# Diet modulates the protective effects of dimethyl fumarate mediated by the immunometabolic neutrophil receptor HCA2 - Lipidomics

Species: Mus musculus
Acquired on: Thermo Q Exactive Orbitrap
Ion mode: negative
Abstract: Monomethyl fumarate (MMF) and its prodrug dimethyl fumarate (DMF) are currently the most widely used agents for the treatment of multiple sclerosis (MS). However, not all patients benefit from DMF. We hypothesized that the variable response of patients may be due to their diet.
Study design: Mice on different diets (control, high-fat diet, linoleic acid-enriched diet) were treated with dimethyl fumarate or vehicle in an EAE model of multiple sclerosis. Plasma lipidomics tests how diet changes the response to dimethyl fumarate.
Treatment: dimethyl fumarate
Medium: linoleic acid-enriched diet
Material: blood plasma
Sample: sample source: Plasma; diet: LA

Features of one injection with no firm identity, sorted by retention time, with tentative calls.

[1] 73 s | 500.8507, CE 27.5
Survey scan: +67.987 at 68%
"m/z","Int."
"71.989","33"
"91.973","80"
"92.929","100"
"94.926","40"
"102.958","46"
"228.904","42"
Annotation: Reads as inorganic or metal-containing ion.

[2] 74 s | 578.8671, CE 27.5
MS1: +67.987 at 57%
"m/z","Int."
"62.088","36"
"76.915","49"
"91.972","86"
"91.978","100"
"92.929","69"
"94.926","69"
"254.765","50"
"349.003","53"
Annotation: Reads as inorganic or metal-containing ion.

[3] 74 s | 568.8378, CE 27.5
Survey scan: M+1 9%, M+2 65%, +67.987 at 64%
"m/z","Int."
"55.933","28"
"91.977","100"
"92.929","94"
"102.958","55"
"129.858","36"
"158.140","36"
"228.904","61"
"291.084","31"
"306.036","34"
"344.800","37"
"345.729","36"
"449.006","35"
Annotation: Reads as inorganic or metal-containing ion.

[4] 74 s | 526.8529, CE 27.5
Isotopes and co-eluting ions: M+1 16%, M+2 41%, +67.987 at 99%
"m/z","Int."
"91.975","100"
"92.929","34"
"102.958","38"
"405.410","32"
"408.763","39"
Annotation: Reads as inorganic or metal-containing ion.

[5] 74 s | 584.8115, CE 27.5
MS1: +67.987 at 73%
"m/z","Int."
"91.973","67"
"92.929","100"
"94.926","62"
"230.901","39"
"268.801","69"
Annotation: Reads as inorganic or metal-containing ion.

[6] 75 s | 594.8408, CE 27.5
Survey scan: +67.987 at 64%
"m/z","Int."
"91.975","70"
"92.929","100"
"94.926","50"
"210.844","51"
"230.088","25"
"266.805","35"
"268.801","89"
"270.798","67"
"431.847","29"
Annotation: Reads as inorganic or metal-containing ion.

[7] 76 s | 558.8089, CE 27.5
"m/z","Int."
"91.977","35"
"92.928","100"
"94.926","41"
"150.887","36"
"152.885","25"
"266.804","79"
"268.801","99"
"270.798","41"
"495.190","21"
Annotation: Reads as inorganic or metal-containing ion. The spectrum may be mixed.

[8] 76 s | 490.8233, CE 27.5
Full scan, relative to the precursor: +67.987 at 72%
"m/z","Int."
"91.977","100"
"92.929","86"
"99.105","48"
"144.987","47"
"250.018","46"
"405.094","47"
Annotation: Reads as inorganic or metal-containing ion. A better scan would help confirm this.
